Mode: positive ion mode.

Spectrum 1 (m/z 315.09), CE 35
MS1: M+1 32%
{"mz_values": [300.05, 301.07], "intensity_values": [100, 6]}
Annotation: Tentative composition C17H15O6+. A better scan would help confirm this. Elutes at 2220 s.

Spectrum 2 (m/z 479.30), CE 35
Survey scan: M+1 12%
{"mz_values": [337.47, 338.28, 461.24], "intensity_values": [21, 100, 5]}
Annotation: A weak lead: LPE 18:2, C23H44NO7P, [M+H]+. The selected precursor is its M+1 isotope peak. Elutes at 2225 s.

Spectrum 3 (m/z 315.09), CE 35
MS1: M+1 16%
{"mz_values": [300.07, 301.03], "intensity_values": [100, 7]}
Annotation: Tentative composition C17H15O6+. A better scan would help confirm this. Elutes at 2212 s.

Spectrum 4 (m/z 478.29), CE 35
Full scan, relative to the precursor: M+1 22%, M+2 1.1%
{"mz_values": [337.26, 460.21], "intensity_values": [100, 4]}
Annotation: Tentative composition C23H45NO7P+. A better scan would help confirm this. Elutes at 2227 s.

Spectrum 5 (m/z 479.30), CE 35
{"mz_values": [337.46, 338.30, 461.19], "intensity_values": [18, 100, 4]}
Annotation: A weak lead: LPE 18:2, C23H44NO7P, [M+H]+. The selected precursor is its M+1 isotope peak. Elutes at 2226 s.

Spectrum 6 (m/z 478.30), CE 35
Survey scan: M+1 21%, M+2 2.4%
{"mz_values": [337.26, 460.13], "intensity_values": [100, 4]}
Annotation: Tentative composition C23H45NO7P+. A better scan would help confirm this. Elutes at 2224 s.

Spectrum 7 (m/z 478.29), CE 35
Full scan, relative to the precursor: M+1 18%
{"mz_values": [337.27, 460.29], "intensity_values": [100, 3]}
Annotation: Tentative composition C23H45NO7P+. A better scan would help confirm this. Elutes at 2223 s.

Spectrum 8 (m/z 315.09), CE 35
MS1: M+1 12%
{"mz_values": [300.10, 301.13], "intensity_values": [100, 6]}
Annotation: Tentative composition C17H15O6+. A better scan would help confirm this. Elutes at 2218 s.

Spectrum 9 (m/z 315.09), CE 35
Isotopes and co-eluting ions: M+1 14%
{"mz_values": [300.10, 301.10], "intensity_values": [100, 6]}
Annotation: Tentative composition C17H15O6+. A better scan would help confirm this. Elutes at 2206 s.

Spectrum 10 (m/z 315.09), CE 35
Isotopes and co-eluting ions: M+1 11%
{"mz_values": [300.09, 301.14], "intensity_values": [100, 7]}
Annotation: Tentative composition C17H15O6+. A better scan would help confirm this. Elutes at 2203 s.

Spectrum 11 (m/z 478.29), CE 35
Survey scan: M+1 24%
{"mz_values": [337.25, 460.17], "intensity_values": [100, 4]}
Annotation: A weak lead: LPE 18:2, C23H44NO7P, [M+H]+. A better scan would help confirm this. Elutes at 2226 s.

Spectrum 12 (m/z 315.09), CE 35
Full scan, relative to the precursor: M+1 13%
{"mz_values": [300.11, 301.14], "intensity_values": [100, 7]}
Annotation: Tentative composition C17H15O6+. A better scan would help confirm this. Elutes at 2214 s.

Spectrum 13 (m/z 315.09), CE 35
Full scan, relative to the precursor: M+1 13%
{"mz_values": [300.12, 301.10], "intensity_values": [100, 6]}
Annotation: Tentative composition C17H15O6+. A better scan would help confirm this. Elutes at 2201 s.

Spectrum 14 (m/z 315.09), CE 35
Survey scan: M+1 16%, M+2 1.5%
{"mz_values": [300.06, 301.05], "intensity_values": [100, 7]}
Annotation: Tentative composition C17H15O6+. A better scan would help confirm this. Elutes at 2204 s.

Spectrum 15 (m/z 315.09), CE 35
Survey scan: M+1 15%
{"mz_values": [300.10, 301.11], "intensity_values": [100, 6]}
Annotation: Tentative composition C17H15O6+. A better scan would help confirm this. Elutes at 2210 s.

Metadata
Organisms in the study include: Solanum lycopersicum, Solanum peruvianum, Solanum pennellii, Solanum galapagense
Acquired on: LTQ-FT (Thermo Fisher Scientific)
Sample: cultivar: LA0716; organism: Solanum pennellii; tissue: fruit
Project: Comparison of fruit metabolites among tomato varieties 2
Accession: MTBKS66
